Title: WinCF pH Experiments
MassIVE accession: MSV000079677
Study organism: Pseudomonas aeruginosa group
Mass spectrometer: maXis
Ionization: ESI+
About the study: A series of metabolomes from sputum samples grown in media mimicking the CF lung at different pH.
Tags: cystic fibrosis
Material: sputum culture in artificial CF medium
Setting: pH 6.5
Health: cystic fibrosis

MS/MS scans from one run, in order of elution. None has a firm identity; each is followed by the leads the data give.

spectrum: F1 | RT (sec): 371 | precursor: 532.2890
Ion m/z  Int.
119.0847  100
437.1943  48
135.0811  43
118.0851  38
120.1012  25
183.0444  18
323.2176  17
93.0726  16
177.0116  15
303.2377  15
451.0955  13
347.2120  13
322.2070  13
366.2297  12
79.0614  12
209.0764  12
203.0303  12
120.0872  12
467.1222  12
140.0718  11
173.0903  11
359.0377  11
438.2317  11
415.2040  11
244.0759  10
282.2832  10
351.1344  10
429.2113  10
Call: Fragments with one fitting formula: 135.0811 C9H11O+, 119.0847 C9H11+, 118.0851 C5H12NO2+.

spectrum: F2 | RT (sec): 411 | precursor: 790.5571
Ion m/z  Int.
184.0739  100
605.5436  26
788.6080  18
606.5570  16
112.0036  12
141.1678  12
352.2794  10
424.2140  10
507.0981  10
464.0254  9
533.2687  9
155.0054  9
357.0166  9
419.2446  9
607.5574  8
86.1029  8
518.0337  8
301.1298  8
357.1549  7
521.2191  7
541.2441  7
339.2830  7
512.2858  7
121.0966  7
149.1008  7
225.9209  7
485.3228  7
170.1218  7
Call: Tentative composition C42H81NO10P+. Likely class: Glycerophospholipids. Estimated probability 0.90.

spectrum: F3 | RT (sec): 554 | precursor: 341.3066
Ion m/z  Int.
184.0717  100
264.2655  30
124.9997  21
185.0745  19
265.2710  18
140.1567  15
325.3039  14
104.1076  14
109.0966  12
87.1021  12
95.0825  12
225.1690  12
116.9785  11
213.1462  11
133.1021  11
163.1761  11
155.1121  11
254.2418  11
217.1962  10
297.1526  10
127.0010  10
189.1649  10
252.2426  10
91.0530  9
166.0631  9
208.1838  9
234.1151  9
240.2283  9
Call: Fragments with one fitting formula: 133.1021 C10H13+, 104.1076 C5H14NO+.

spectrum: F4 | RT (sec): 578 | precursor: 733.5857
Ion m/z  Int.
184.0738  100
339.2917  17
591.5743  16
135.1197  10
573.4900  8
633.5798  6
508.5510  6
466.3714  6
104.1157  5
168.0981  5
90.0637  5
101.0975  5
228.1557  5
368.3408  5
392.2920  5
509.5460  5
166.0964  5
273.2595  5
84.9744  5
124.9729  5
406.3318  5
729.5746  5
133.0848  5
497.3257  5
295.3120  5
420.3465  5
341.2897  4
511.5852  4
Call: Tentative composition C40H82N2O7P+. Estimated probability 0.60.

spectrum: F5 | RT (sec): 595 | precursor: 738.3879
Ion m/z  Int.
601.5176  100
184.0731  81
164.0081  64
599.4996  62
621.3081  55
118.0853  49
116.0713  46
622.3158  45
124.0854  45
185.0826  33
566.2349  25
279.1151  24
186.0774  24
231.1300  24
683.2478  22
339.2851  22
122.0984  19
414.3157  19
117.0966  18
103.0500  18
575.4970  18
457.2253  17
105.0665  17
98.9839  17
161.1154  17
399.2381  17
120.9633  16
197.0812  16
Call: Fragments with one fitting formula: 118.0853 C5H12NO2+, 116.0713 C5H10NO2+, 103.0500 C3H7N2O2+.

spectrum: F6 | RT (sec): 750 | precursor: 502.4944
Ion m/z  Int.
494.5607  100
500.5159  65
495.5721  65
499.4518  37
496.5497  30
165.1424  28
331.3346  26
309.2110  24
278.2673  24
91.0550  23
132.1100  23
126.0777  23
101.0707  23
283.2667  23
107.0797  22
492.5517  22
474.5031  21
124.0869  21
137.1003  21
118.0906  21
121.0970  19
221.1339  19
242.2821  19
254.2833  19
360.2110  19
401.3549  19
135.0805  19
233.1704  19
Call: Fragments with one fitting formula: 121.0970 C4H13N2O2+, 101.0707 C4H9N2O+, 91.0550 C7H7+.

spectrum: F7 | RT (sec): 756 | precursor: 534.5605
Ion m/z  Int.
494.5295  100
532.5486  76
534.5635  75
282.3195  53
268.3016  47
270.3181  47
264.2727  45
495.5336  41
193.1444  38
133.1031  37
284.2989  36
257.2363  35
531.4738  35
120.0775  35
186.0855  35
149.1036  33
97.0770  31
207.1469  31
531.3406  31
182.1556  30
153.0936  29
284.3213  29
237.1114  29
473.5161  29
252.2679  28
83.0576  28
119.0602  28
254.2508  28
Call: Fragments with one fitting formula: 119.0602 C7H7N2+, 97.0770 C5H9N2+.
